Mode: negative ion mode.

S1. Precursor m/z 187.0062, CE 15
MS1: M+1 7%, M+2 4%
106.0439 (4), 107.0499 (100, C7H7O- from *Oc1ccc(C)cc1), 110.0377 (4), 160.8914 (3), 187.0034 (3)
Interpretation: [M-H]- of C7H8O4S, probably p-Cresol sulfate, Cc1ccc(OS(=O)(=O)O)cc1. Likely class: Organic sulfuric acids and derivatives. Eluted at 3.2 min.
Possible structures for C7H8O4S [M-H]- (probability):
p-Cresol sulfate, Cc1ccc(OS(=O)(=O)O)cc1 (0.82)
not listed (0.18)

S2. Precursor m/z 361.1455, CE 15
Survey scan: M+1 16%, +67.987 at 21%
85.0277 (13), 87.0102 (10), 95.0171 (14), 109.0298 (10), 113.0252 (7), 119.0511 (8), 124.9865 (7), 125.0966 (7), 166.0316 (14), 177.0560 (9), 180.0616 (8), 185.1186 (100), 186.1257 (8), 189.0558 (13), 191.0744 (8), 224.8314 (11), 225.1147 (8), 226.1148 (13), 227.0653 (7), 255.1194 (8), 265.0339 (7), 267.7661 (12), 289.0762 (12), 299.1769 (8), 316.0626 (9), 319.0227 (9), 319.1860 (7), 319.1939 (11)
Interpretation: Low-mass fragments fit 113.0252 C5H5O3-, 87.0102 C3H3O3-. No confident formula. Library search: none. Eluted at 3.3 min.

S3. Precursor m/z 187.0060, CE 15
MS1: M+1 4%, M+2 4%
106.0400 (3), 107.0499 (100, C7H7O- loss of SO3), 109.0300 (11, C6H5O2- loss of CH2O2S)
Interpretation: Best ion formula, uncertain: C7H7O4S-. Eluted at 3.4 min.
Possible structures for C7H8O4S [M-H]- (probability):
p-Cresol sulfate, Cc1ccc(OS(=O)(=O)O)cc1 (0.36)
not listed (0.64)

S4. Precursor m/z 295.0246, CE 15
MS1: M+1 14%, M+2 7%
139.0943 (5), 143.0506 (8), 164.9660 (3), 169.0652 (67), 170.0690 (11), 170.0739 (5), 171.0805 (100, C10H12NaO-), 172.0845 (9), 197.0612 (7), 200.0451 (6), 215.0704 (44, C11H12NaO3- loss of SO3), 216.0743 (5)
Interpretation: Best ion formula, uncertain: C11H12NaO6S-. This ion alone may not settle the call. Eluted at 4.0 min.

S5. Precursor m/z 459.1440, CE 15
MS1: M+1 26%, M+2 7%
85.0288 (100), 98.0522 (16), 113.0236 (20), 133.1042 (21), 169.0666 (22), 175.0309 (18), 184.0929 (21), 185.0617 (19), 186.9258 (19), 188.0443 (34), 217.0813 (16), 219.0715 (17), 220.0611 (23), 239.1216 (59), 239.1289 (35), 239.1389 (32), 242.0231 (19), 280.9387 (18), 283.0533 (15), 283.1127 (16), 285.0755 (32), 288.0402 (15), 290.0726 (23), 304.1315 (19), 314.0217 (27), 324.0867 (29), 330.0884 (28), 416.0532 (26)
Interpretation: Best ion formula, uncertain: C18H26F3O10-. This ion alone may not settle the call. Some main peaks are unassigned, so the spectrum may be mixed. Eluted at 4.1 min.

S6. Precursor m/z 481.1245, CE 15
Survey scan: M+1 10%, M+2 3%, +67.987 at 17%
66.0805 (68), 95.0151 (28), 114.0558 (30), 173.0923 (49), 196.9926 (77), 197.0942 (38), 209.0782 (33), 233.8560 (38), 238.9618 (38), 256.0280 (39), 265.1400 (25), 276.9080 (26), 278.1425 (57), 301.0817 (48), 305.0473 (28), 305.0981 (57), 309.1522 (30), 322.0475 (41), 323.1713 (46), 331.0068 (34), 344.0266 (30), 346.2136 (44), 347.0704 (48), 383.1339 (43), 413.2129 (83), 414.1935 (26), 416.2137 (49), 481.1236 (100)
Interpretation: Low-mass fragments fit 95.0151 C5H3O2-. No confident formula. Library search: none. Eluted at 4.1 min.

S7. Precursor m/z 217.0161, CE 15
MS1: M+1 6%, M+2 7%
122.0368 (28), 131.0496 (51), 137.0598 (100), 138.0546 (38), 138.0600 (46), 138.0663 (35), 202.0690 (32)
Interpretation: Ion formula C8H9O5S-; adduct and structure open. This scan alone may not settle the call. Some main peaks are unassigned, so the spectrum may be mixed. Eluted at 4.3 min.

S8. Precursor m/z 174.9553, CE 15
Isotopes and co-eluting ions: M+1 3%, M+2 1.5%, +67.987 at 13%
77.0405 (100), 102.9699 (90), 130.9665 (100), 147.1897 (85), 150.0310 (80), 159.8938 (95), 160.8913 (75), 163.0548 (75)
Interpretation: Reads as inorganic or metal-containing ion. This scan alone may not settle the call. Eluted at 4.9 min.

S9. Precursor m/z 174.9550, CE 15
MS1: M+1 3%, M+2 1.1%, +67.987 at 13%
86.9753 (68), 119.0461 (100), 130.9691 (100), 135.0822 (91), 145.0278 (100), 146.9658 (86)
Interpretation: Reads as inorganic or metal-containing ion. This scan alone may not settle the call. Eluted at 5.0 min.

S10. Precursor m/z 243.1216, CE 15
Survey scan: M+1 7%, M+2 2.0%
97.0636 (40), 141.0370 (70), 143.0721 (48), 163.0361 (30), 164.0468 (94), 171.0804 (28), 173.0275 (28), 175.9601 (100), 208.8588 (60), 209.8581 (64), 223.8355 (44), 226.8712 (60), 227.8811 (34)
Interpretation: Best ion formula, uncertain: C12H19O5-. This scan alone may not settle the call. Some main peaks are unassigned, so the spectrum may be mixed. Eluted at 5.3 min.

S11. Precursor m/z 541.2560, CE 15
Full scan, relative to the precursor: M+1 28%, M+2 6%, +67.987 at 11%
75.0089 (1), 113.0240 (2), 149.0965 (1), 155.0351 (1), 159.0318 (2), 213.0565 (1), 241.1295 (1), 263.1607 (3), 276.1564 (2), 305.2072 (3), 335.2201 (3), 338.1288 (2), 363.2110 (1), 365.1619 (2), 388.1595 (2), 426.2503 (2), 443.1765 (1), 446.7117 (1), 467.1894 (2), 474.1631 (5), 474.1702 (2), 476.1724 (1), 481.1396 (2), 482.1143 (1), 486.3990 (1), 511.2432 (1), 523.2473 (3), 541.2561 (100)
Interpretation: Losses from the precursor: H2O to 523.2473, CH2O to 511.2432. Low-mass fragments fit 75.0089 C2H3O3-. No confident formula. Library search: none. Eluted at 5.9 min.

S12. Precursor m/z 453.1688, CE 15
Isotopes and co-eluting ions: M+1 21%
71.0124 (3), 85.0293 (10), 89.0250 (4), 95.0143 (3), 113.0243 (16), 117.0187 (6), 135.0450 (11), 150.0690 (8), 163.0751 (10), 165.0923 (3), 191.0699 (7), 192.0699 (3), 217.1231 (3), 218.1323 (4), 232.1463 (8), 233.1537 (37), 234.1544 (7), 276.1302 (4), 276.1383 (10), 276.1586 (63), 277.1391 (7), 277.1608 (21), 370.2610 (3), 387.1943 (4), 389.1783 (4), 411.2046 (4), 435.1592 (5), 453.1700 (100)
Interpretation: Losses from the precursor: C6H8O6 to 277.1391. Low-mass fragments fit 113.0243 C5H5O3-, 89.0250 C3H5O3-. Candidate ion formulas, none certain: C21H29N2O7S- (score 0.15, explains 92%). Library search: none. Eluted at 6.1 min.

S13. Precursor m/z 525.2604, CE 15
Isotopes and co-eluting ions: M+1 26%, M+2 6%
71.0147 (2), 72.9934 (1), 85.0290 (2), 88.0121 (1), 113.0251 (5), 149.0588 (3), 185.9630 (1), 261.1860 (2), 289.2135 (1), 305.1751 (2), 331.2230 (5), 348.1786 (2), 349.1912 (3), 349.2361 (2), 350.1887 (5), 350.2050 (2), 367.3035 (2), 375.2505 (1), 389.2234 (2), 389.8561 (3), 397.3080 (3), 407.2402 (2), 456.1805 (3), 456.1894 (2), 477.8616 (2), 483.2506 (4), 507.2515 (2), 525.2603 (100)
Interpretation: Losses from the precursor: H2O to 507.2515, C2H2O to 483.2506. Low-mass fragments fit 113.0251 C5H5O3-, 72.9934 C2HO3-, 71.0147 C3H3O2-. No confident formula. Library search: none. Eluted at 6.4 min.

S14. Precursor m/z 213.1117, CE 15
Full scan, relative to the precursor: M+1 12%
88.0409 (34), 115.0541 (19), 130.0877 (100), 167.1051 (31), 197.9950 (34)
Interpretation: Best ion formula, uncertain: C11H17O4-. This scan alone may not settle the call. Some main peaks are unassigned, so the spectrum may be mixed. Eluted at 6.5 min.

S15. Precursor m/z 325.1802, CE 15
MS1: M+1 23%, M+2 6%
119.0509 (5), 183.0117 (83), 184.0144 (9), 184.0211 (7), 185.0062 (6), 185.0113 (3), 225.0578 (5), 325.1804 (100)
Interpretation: Reads as iron adduct ion (FeC12H33N2O4-). Eluted at 7.6 min.

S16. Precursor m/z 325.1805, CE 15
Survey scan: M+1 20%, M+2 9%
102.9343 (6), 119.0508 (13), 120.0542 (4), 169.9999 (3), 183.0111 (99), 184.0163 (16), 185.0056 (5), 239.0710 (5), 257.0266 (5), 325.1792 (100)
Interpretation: Reads as iron adduct ion (FeC12H33N2O4-). Eluted at 7.9 min.

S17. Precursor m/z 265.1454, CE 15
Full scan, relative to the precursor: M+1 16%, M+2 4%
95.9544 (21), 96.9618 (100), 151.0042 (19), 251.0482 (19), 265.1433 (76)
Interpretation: Best ion formula, uncertain: C12H25O4S-. This scan alone may not settle the call. Eluted at 8.0 min.

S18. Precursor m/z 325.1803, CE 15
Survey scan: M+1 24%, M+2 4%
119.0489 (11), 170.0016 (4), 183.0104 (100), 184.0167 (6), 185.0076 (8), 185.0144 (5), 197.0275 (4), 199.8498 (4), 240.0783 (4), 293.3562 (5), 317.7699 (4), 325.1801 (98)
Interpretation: Reads as iron adduct ion (FeC12H33N2O4-). Eluted at 8.0 min.

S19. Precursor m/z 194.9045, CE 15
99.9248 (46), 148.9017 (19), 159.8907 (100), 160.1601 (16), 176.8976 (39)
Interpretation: Reads as inorganic or metal-containing ion. This scan alone may not settle the call. The spectrum may be mixed. Eluted at 8.0 min.

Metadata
Mass spectrometer: Waters SYNAPT G2-S
